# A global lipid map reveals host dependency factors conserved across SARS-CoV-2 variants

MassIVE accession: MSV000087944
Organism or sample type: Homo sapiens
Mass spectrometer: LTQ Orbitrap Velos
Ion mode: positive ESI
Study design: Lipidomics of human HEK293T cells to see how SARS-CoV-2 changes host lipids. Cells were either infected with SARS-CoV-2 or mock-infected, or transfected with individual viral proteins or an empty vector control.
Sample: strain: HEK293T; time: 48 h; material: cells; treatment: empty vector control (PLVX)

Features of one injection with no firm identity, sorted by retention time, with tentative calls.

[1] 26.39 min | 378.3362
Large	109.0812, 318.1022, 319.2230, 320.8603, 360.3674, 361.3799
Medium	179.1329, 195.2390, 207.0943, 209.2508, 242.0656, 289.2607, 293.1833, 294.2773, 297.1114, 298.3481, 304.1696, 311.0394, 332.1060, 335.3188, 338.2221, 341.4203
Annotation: Composition C22H45NNaO2+; not identified further. Another ion of the same compound would help confirm this. Much of the strong signal is not assigned to this ion.

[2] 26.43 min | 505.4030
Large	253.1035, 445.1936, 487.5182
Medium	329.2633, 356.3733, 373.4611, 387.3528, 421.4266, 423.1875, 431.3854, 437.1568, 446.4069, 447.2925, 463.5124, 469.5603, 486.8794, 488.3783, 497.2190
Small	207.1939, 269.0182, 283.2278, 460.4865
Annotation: Tentative composition C30H53N2O4+. A better scan would help confirm this. Much of the strong signal is not assigned to this ion.

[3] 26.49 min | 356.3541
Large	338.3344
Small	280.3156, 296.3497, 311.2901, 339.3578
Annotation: Tentative composition C22H46NO2+. Much of the strong signal is not assigned to this ion.

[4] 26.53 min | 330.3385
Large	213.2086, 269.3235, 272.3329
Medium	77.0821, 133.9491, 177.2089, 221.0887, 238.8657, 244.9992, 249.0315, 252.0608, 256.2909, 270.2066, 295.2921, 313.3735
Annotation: Tentative composition C20H44NO2+. Much of the strong signal is not assigned to this ion.

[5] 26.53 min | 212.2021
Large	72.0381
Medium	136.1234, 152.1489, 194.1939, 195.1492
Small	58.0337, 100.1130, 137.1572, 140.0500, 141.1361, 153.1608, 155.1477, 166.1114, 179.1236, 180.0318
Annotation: Tentative composition C13H26NO+. Much of the strong signal is not assigned to this ion.

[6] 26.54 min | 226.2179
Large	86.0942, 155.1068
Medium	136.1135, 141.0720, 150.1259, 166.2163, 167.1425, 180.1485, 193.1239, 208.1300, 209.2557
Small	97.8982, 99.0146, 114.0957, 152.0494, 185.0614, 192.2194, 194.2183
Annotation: Composition C14H28NO+; not identified further. A better scan would help confirm this. Much of the strong signal is not assigned to this ion.

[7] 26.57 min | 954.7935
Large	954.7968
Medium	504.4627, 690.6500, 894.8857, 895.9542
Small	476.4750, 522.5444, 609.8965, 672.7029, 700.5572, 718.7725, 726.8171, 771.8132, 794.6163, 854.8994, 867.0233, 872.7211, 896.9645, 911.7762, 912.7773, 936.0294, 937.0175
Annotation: Tentative composition C56H109NO8P+. Another ion of the same compound would help confirm this.

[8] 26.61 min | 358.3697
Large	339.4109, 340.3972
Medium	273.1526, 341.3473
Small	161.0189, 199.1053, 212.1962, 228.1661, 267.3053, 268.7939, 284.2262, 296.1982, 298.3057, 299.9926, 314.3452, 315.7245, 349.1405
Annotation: Tentative composition C22H48NO2+.

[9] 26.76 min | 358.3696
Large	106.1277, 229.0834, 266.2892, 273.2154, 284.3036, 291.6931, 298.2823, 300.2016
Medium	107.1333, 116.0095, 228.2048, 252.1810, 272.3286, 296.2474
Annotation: Tentative composition C22H48NO2+.

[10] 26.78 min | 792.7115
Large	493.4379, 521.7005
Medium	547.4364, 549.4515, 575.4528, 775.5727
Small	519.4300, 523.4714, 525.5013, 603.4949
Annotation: Tentative composition C49H94NO6+.

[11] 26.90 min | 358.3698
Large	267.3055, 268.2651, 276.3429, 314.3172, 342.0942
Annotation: Composition C22H48NO2+; not identified further.

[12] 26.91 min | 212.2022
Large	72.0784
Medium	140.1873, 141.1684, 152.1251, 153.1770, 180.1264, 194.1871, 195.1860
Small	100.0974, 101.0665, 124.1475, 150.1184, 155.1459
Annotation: Tentative composition C13H26NO+. Much of the strong signal is not assigned to this ion.

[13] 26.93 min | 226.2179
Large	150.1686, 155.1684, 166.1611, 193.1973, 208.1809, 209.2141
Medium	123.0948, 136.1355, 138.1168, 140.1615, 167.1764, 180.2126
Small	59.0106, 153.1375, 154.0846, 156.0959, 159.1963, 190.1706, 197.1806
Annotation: Tentative composition C14H28NO+. Much of the strong signal is not assigned to this ion.

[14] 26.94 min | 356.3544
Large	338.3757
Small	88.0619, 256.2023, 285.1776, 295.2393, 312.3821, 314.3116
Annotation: Composition C22H46NO2+; not identified further. Much of the strong signal is not assigned to this ion.

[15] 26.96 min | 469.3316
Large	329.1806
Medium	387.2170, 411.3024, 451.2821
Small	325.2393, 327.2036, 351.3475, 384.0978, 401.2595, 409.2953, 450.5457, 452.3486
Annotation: Tentative composition C28H46NaO4+. A better scan would help confirm this. Much of the strong signal is not assigned to this ion.

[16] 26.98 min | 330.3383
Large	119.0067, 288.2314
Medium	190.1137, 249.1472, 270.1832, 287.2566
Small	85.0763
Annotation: Tentative composition C20H44NO2+. Much of the strong signal is not assigned to this ion.

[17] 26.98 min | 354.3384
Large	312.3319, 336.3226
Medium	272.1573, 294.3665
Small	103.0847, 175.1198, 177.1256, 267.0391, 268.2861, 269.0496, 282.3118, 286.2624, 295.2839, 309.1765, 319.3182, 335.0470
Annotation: Tentative composition C22H44NO2+.

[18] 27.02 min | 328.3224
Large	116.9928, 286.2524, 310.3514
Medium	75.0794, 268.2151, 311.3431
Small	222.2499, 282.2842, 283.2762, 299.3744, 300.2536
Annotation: Tentative composition C20H42NO2+. Much of the strong signal is not assigned to this ion.

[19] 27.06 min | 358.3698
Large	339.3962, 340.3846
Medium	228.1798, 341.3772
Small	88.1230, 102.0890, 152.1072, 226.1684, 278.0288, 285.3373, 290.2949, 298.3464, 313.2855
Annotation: Composition C22H48NO2+; not identified further. A better scan would help confirm this.

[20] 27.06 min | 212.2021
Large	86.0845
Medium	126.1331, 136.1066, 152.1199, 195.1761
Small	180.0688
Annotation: Composition C13H26NO+; not identified further. Much of the strong signal is not assigned to this ion.

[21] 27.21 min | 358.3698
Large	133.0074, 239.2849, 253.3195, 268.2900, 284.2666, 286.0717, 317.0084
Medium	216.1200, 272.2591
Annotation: Composition C22H48NO2+; not identified further.

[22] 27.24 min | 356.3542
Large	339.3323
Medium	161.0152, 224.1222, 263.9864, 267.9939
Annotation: Composition C22H46NO2+; not identified further.
